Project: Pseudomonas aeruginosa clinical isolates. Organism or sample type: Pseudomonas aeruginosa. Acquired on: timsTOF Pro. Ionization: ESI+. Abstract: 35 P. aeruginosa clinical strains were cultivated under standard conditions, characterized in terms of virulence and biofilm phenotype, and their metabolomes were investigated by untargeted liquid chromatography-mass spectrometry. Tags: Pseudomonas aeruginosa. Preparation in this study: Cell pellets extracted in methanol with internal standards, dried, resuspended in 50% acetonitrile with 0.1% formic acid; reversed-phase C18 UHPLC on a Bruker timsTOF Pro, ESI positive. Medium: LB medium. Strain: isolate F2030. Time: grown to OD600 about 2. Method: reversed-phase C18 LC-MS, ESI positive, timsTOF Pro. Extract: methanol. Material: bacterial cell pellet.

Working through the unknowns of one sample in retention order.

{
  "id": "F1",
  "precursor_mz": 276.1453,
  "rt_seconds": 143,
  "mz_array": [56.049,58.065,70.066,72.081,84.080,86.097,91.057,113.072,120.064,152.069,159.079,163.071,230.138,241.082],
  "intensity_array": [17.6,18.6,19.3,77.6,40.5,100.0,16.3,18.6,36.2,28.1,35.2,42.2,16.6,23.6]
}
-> Best ion formula, uncertain: C13H18N5O2+. This ion alone may not settle the call.
Assigned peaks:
- 159.079 C9H9N3+•
- 152.069 C6H8N4O+•
- 86.097 C5H12N+ (C8H6N4O2 lost)
- 84.080 C5H10N+ (C8H8N4O2 lost)
- 72.081 C4H10N+
- 70.066 C4H8N+
- 58.065 C3H8N+
- 56.049 C3H6N+

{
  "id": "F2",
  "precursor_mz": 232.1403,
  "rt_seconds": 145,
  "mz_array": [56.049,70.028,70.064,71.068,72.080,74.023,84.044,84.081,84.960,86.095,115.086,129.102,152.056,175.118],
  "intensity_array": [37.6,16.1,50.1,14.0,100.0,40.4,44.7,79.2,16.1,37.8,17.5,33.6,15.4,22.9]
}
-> Ion C8H18N5O3+, likely [M+H]+ of C8H17N5O3; structure open. Likely class: Carboxylic acids and derivatives.
Assigned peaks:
- 175.118 C6H15N4O2+ (C2H3NO lost)
- 152.056 C5H6N5O+ (C3H12O2 lost)
- 129.102 C6H13N2O+ (C2H5N3O2 lost)
- 115.086 C5H11N2O+ (C3H7N3O2 lost)
- 84.081 C5H10N+ (C3H8N4O3 lost)
- 84.044 C4H6NO+ (C4H12N4O2 lost)
- 72.080 C4H10N+ (C4H8N4O3 lost)
- 70.064 C4H8N+ (C4H10N4O3 lost)
- 56.049 C3H6N+ (C5H12N4O3 lost)

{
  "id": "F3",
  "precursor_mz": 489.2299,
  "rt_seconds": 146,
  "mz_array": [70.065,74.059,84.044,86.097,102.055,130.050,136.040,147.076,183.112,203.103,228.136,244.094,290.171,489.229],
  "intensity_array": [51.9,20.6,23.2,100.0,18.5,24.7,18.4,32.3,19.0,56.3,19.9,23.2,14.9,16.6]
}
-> Best ion formula, uncertain: C19H33N6O9+.
Assigned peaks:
- 489.229 C19H33N6O9+ precursor
- 290.171 C12H24N3O5+ (C7H9N3O4 lost)
- 244.094 C9H14N3O5+
- 183.112 C7H13N5O+•
- 147.076 C5H11N2O3+
- 136.040 C7H6NO2+
- 130.050 C5H8NO3+
- 102.055 C4H8NO2+
- 86.097 C5H12N+
- 84.044 C4H6NO+
- 74.059 C3H8NO+
- 70.065 C4H8N+
